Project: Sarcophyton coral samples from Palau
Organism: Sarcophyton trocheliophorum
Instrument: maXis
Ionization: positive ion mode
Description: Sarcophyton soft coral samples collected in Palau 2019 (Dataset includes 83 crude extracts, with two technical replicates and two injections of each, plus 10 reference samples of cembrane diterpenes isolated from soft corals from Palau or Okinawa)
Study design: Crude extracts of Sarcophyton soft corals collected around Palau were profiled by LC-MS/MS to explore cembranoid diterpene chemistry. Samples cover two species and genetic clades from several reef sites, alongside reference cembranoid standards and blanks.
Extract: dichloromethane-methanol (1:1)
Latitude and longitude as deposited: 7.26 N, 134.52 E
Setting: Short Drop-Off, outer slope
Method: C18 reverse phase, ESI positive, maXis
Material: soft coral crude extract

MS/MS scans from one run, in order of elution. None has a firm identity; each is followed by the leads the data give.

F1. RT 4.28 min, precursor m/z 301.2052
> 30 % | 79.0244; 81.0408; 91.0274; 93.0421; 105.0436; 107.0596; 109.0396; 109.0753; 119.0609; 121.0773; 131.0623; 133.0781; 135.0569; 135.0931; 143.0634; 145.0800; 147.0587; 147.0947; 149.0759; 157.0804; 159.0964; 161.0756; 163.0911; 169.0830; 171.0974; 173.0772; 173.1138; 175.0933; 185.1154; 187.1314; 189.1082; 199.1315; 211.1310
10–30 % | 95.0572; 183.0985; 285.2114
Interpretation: Unassigned.

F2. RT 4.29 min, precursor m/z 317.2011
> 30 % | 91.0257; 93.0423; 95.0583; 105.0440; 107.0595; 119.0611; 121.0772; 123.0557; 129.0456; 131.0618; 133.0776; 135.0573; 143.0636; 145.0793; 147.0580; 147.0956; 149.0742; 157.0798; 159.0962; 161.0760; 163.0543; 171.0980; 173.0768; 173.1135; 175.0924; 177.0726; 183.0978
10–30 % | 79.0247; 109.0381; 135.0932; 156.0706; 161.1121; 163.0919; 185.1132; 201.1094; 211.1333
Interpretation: Not annotated.

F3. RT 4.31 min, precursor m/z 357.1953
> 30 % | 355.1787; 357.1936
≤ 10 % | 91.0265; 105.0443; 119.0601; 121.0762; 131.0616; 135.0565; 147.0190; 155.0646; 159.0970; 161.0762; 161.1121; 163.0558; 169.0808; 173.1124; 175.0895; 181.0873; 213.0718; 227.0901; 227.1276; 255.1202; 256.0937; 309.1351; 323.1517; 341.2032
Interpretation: Reads as iron adduct ion (FeC15H36NO3Na+). This scan alone may not settle the call.

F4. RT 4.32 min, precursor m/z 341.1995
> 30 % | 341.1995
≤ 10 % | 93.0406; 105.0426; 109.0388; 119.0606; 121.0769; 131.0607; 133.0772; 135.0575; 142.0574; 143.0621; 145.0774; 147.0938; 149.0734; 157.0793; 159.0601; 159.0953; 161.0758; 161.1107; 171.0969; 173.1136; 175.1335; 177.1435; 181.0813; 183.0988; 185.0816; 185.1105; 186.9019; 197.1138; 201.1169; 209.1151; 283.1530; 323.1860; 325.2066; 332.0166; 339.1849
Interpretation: By mass alone: 131.0607 C8H7N2+, 119.0606 C7H7N2+.

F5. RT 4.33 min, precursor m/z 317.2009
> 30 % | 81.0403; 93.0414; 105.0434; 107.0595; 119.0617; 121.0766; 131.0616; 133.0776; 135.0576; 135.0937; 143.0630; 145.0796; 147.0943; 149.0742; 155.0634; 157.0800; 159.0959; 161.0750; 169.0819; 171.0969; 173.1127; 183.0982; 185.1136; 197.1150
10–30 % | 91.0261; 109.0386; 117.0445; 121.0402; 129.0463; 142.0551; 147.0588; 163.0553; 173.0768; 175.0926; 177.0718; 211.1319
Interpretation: By mass alone: 117.0445 C7H5N2+.

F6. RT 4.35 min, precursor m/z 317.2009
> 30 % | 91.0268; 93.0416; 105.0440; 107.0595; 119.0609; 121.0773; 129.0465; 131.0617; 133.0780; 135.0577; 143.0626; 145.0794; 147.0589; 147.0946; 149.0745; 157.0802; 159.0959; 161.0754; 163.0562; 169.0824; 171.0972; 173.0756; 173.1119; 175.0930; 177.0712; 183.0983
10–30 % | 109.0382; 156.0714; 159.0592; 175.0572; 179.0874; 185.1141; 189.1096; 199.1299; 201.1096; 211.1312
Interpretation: By mass alone: 119.0609 C7H7N2+.

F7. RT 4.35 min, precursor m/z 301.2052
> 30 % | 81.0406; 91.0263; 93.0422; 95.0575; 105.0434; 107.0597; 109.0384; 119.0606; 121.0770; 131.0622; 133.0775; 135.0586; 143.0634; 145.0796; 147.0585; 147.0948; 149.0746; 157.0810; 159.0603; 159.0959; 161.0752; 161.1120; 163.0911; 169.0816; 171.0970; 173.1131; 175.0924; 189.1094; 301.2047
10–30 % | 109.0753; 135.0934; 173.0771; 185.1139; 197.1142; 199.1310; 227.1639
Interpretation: No annotation.

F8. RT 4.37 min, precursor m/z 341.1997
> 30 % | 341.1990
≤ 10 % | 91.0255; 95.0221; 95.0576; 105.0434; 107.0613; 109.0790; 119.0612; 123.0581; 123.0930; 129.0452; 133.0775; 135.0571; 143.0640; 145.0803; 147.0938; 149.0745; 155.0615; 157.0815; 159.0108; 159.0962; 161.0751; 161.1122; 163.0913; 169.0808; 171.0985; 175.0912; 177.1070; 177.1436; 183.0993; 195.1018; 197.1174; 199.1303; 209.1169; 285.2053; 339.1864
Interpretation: By mass alone: 129.0452 C8H5N2+.

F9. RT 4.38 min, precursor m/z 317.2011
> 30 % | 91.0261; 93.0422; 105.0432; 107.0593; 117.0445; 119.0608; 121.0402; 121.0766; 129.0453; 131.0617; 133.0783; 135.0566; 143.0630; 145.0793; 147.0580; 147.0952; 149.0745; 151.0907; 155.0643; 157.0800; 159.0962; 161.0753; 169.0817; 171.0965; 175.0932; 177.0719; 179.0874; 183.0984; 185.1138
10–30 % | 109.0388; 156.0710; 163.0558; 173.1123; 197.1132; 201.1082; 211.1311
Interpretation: By mass alone: 129.0453 C8H5N2+, 119.0608 C7H7N2+, 117.0445 C7H5N2+.

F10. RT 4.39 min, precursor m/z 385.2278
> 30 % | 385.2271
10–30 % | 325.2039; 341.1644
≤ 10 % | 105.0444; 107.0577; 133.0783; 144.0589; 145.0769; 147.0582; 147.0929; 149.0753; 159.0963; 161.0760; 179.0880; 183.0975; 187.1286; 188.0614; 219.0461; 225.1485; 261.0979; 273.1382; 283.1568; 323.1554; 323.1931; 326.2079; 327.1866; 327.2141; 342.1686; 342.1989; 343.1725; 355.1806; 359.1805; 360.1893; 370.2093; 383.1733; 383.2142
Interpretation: Ion formula probably C26H29N2O+.

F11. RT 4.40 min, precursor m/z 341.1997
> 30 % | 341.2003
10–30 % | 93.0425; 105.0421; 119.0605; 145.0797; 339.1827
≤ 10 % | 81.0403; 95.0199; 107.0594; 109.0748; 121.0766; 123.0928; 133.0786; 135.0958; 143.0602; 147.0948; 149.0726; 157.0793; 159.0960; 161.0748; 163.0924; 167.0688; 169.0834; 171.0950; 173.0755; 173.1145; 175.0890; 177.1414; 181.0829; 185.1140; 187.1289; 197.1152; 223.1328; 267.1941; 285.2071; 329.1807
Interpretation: By mass alone: 143.0602 C9H7N2+, 119.0605 C7H7N2+.

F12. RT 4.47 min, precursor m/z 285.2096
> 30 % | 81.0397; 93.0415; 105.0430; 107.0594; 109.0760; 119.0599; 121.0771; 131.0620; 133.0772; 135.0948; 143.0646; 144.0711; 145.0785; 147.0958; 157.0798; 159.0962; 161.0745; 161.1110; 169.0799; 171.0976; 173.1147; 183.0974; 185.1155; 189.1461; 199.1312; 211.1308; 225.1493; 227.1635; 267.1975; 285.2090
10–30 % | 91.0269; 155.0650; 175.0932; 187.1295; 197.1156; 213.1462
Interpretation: Precursor loses H2O to 267.1975. By mass alone: 109.0760 C6H9N2+.

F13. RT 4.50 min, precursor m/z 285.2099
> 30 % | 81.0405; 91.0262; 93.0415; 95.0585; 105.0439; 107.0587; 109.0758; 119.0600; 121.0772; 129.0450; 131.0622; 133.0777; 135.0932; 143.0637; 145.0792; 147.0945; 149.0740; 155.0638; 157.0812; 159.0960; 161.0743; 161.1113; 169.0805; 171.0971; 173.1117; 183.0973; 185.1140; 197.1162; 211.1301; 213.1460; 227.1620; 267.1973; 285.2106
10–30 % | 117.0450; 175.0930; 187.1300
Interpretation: By mass alone: 109.0758 C6H9N2+.

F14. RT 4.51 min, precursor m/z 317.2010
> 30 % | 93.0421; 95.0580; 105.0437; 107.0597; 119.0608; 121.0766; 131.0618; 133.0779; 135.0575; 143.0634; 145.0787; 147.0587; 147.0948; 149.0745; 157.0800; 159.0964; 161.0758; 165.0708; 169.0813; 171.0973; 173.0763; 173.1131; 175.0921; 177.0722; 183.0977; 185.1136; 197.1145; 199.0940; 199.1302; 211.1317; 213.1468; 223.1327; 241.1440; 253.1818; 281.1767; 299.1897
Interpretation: Precursor loses H2O to 299.1897. By mass alone: 119.0608 C7H7N2+.

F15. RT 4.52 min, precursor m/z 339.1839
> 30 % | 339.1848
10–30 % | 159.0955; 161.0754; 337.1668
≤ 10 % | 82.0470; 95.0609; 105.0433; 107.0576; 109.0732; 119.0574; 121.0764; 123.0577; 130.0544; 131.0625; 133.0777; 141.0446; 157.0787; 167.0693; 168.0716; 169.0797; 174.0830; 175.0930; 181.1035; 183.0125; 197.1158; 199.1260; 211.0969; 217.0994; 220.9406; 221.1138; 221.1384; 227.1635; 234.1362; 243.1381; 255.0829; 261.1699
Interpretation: By mass alone: 141.0446 C9H5N2+, 95.0609 C5H7N2+.
